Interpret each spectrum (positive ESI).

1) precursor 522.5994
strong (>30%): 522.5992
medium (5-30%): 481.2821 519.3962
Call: Tentative composition C36H76N+. A better scan would help confirm this. Eluted at 9.4 min.

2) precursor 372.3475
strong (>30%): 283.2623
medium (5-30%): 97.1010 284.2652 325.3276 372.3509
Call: The ion is C22H46NO3+. Eluted at 7.0 min.

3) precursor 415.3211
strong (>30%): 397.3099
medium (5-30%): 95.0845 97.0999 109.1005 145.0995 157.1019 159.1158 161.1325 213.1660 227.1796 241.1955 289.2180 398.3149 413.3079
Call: Tentative composition C27H43O3+. This ion alone may not settle the call. Eluted at 6.2 min.

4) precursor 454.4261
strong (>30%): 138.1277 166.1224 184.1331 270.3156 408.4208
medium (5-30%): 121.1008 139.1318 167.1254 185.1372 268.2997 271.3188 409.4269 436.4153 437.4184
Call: Fragment formulas: 270.3156 C18H40N+, 184.1331 C10H18NO2+, 166.1224 C10H16NO+, 138.1277 C9H16N+. [M+H]+ of C28H55NO3; a weak lead is 10-(octadecylamino)-10-oxodecanoic acid, CCCCCCCCCCCCCCCCCCNC(=O)CCCCCCCCC(=O)O or something close to it. Class: Fatty Acyls. Eluted at 9.2 min.
Candidates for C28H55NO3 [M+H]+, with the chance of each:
10-(octadecylamino)-10-oxodecanoic acid, CCCCCCCCCCCCCCCCCCNC(=O)CCCCCCCCC(=O)O (69%)
something else (31%)

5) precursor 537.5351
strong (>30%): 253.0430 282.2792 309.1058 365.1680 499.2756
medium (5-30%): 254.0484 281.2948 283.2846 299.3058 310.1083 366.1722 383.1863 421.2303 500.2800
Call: Fragments: 299.3058 C18H39N2O+, 282.2792 C18H36NO+, 281.2948 C18H37N2+. The ion is C34H69N2O2+. Much of the strong signal is not assigned to this ion. Eluted at 9.8 min.

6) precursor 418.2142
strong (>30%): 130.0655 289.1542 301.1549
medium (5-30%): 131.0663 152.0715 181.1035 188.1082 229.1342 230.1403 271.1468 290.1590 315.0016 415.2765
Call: Main product ions: 301.1549 C17H21N2O3+, 289.1542 C16H21N2O3+, 229.1342 C14H17N2O+, 130.0655 C9H8N+. C25H28N3O3+; most likely C25H27N3O3 as [M+H]+. No structure assigned. Eluted at 5.5 min.

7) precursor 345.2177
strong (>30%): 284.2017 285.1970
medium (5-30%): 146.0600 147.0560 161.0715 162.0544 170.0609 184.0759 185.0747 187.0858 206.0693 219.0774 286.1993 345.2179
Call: Fragments: 285.1970 C18H25N2O+, 284.2017 C19H26NO+, 146.0600 C9H8NO+. C20H29N2O3+; most likely C20H28N2O3 as [M+H]+. No structure assigned. Eluted at 5.4 min.

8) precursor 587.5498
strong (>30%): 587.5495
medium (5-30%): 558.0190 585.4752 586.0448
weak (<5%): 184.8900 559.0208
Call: The ion is C36H72N2NaO2+. This ion alone may not settle the call. Eluted at 9.9 min.

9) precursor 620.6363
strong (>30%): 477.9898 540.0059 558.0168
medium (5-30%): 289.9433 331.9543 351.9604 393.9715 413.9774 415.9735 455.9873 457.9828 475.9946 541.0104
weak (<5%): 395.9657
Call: Likely inorganic or metal-containing ion. A better scan would help confirm this. Eluted at 10.1 min.

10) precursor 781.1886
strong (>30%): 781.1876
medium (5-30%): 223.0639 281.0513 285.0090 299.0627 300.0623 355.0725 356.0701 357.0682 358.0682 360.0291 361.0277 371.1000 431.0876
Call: No annotation. Eluted at 10.0 min.

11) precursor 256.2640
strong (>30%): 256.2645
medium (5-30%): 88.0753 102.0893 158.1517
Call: C16H34NO+; most likely C16H33NO as [M+H]+. No structure assigned. Eluted at 7.9 min.
Candidates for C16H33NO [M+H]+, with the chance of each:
N-heptyl-7-methyloctanamide, CCCCCCCNC(=O)CCCCCC(C)C (30%)
N-heptylnonanamide, CCCCCCCCC(=O)NCCCCCCC (16%)
Palmitamide, CCCCCCCCCCCCCCCC(N)=O (10%)
N-dodecylbutanamide, CCCCCCCCCCCCNC(=O)CCC (5%)
something else (39%)

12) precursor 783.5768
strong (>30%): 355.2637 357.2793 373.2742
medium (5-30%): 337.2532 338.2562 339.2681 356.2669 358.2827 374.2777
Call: [M+H]+ of C48H78O8; a weak lead is CC(CCC(=O)O)C1CCC2C3C(O)CC4CC(OC(=O)CCC(C)C5CCC6C7C(O)CC8CC(O)CCC8(C)C7CC(O)C56C)CCC4(C)C3CCC12C or something close to it. Eluted at 6.1 min.
Candidates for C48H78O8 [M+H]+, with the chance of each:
CC(CCC(=O)O)C1CCC2C3C(O)CC4CC(OC(=O)CCC(C)C5CCC6C7C(O)CC8CC(O)CCC8(C)C7CC(O)C56C)CCC4(C)C3CCC12C (38%)
CC(CCC(=O)OC1CCC2(C)C(C1)CC(O)C1C2CC(O)C2(C)C(C(C)CCC(=O)O)CCC12)C1CCC2C3CCC4CC(O)CCC4(C)C3CC(O)C12C (10%)
CC(CCC(=O)OC1CCC2(C)C(C1)CC(O)C1C2CC(O)C2(C)C(C(C)CCC(=O)O)CCC12)C1CCC2C3C(O)CC4CC(O)CCC4(C)C3CCC12C (7%)
something else (45%)

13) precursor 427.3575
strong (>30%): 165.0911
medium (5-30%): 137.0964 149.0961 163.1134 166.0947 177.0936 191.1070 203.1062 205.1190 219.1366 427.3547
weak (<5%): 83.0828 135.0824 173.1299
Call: C29H47O2+; most likely C29H46O2 as [M+H]+. No structure assigned. A better scan would help confirm this. Eluted at 8.3 min.
Candidates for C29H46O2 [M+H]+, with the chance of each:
CC(C)=CCCC(C)=CCCC(C)CCCC1(C)CCc2c(C)c(O)c(C)c(C)c2O1 (30%)
CC(C)=CCCC(C)=CCCC(C)=CCCC(C)CCc1c(C)c(O)c(C)c(C)c1O (5%)
something else (65%)

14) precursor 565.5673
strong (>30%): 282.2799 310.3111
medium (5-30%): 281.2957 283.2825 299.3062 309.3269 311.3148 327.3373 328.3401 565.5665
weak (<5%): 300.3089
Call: Likely N-[2-(hexadecanoylamino)ethyl]octadecanamide, CCCCCCCCCCCCCCCCCC(=O)NCCNC(=O)CCCCCCCCCCCCCCC or a close isomer (C36H72N2O2, [M+H]+). Eluted at 10.0 min.
Candidates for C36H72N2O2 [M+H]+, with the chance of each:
N-[2-(hexadecanoylamino)ethyl]octadecanamide, CCCCCCCCCCCCCCCCCC(=O)NCCNC(=O)CCCCCCCCCCCCCCC (73%)
something else (27%)

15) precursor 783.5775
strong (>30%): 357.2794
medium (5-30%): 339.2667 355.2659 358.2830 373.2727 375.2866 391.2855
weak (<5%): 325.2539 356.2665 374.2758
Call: Main product ions: 391.2855 C24H39O4+, 357.2794 C24H37O2+. [M+H]+ of C48H78O8; a weak lead is CC(CCC(=O)O)C1CCC2C3C(O)CC4CC(OC(=O)CCC(C)C5CCC6C7C(O)CC8CC(O)CCC8(C)C7CC(O)C56C)CCC4(C)C3CCC12C or something close to it. Eluted at 5.7 min.
Candidates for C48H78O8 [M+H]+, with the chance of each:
CC(CCC(=O)O)C1CCC2C3C(O)CC4CC(OC(=O)CCC(C)C5CCC6C7C(O)CC8CC(O)CCC8(C)C7CC(O)C56C)CCC4(C)C3CCC12C (38%)
CC(CCC(=O)OC1CCC2(C)C(C1)CC(O)C1C2CC(O)C2(C)C(C(C)CCC(=O)O)CCC12)C1CCC2C3CCC4CC(O)CCC4(C)C3CC(O)C12C (10%)
CC(CCC(=O)OC1CCC2(C)C(C1)CC(O)C1C2CC(O)C2(C)C(C(C)CCC(=O)O)CCC12)C1CCC2C3C(O)CC4CC(O)CCC4(C)C3CCC12C (7%)
something else (45%)

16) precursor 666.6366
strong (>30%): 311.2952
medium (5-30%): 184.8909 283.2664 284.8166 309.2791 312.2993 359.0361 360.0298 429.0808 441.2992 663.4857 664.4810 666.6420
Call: Likely siloxane background ion. A better scan would help confirm this. Eluted at 9.6 min.

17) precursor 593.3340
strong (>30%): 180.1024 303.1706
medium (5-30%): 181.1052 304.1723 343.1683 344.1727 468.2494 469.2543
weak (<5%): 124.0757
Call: Main product ions: 468.2494 C26H34N3O5+, 303.1706 C17H23N2O3+, 180.1024 C10H14NO2+, 124.0757 C7H10NO+. Tentatively Urobilinogen, CCC1=C(C)C(Cc2[nH]c(Cc3[nH]c(CC4NC(=O)C(C)=C4CC)c(C)c3CCC(=O)O)c(CCC(=O)O)c2C)NC1=O (C33H44N4O6, [M+H]+). Eluted at 5.4 min.
Candidates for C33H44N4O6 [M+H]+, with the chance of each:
Urobilinogen, CCC1=C(C)C(Cc2[nH]c(Cc3[nH]c(CC4NC(=O)C(C)=C4CC)c(C)c3CCC(=O)O)c(CCC(=O)O)c2C)NC1=O (69%)
CCC1=C(C)C(Cc2[nH]c(Cc3[nH]c(CC4NC(=O)C(CC)=C4C)c(C)c3CCC(=O)O)c(CCC(=O)O)c2C)NC1=O (6%)
something else (25%)

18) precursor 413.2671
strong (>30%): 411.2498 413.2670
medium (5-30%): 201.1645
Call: The ion is C24H38NaO4+. A better scan would help confirm this. Eluted at 5.6 min.

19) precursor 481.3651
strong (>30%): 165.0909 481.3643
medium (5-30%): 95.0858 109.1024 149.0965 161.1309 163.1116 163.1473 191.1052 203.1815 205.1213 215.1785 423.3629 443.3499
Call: C30H50NaO3+; most likely C30H50O3 as [M+Na]+. No structure assigned. A better scan would help confirm this. Eluted at 7.4 min.

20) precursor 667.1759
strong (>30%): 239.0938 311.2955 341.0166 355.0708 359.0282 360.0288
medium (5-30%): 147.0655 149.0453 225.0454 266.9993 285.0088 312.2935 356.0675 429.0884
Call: Likely siloxane background ion. Eluted at 9.5 min.

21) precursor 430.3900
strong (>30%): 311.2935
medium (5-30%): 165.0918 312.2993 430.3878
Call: The ion is C25H52NO4+. A better scan would help confirm this. Eluted at 7.4 min.

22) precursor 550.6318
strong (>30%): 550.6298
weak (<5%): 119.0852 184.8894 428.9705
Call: Likely inorganic or metal-containing ion. A better scan would help confirm this. Eluted at 8.2 min.

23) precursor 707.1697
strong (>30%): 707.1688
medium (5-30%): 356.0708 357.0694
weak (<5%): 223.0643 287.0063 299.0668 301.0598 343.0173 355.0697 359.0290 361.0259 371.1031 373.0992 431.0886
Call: No annotation. Eluted at 9.5 min.

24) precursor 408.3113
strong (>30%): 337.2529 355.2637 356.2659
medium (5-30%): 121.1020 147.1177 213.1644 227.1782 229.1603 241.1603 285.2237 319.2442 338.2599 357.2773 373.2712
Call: Fragments: 355.2637 C24H35O2+, 337.2529 C24H33O+, 147.1177 C11H15+, 121.1020 C9H13+. [M+NH4]+ of C24H38O4; a weak lead is 7alpha-hydroxy-3-oxo-5beta-cholan-24-oate, CC(CCC(=O)O)C1CCC2C3C(O)CC4CC(=O)CCC4(C)C3CCC12C or something close to it. Eluted at 6.1 min.
Candidates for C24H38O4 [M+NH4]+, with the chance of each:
7alpha-hydroxy-3-oxo-5beta-cholan-24-oate, CC(CCC(=O)O)C1CCC2C3C(O)CC4CC(=O)CCC4(C)C3CCC12C (40%)
12alpha-hydroxy-3-oxo-5beta-cholan-24-oate, CC(CCC(=O)O)C1CCC2C3CCC4CC(=O)CCC4(C)C3CC(O)C12C (24%)
3beta-Hydroxy-11-oxo-5beta-cholan-24-oic Acid, CC(CCC(=O)O)C1CCC2C3CCC4CC(O)CCC4(C)C3C(=O)CC12C (6%)
CC(CCC(=O)O)C1CCC2C3CC(=O)C4CC(O)CCC4(C)C3CCC12C (5%)
something else (25%)

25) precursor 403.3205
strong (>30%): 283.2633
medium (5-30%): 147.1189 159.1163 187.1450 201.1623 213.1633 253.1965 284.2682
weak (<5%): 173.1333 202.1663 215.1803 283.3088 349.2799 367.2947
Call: Tentative composition C26H43O3+. A better scan would help confirm this. Eluted at 6.8 min.

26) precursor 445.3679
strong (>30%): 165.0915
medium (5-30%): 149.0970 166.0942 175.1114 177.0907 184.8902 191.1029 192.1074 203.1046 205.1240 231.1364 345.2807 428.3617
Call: The ion is C29H49O3+. A better scan would help confirm this. Eluted at 8.3 min.

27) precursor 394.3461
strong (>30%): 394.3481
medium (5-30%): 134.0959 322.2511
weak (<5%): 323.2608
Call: [M+H]+ of C28H43N, probably DODPA, CC(C)(C)CC(C)(C)c1ccc(Nc2ccc(C(C)(C)CC(C)(C)C)cc2)cc1. Eluted at 9.9 min.
Candidates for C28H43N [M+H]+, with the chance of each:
DODPA, CC(C)(C)CC(C)(C)c1ccc(Nc2ccc(C(C)(C)CC(C)(C)C)cc2)cc1 (70%)
CCCCCC(C)(C)c1ccc(Nc2ccc(C(C)(C)CCCCC)cc2)cc1 (12%)
CCC(C)(C)C(C)(C)c1ccc(Nc2ccc(C(C)(C)C(C)(C)CC)cc2)cc1 (4%)
something else (14%)

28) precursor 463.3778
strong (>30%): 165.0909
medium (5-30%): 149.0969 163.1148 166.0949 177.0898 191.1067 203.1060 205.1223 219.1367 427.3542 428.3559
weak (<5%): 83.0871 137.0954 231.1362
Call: Tentative composition C29H51O4+. This ion alone may not settle the call. Eluted at 8.3 min.

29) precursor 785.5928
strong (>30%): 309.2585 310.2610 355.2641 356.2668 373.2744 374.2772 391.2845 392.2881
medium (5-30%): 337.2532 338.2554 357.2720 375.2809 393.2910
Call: Peaks explained: 391.2845 C24H39O4+, 373.2744 C24H37O3+, 355.2641 C24H35O2+, 309.2585 C23H33+. Tentative composition C48H81O8+. Eluted at 5.7 min.

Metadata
Organism: Acinonyx jubatus
Mass spectrometer: maXis
Study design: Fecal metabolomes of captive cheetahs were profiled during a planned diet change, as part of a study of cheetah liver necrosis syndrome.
Preparation in this study: Fecal samples dried, extracted with cold 50% methanol, homogenized and centrifuged. UHPLC with a Kinetex C18 column, water/acetonitrile with 0.1% formic acid gradient, Bruker maXis Q-TOF, positive mode data-dependent MS/MS.
Run details: material: feces; method: C18 UHPLC, maXis Q-TOF, positive mode; extract: 50% methanol; treatment: diet transition phase 2
Project: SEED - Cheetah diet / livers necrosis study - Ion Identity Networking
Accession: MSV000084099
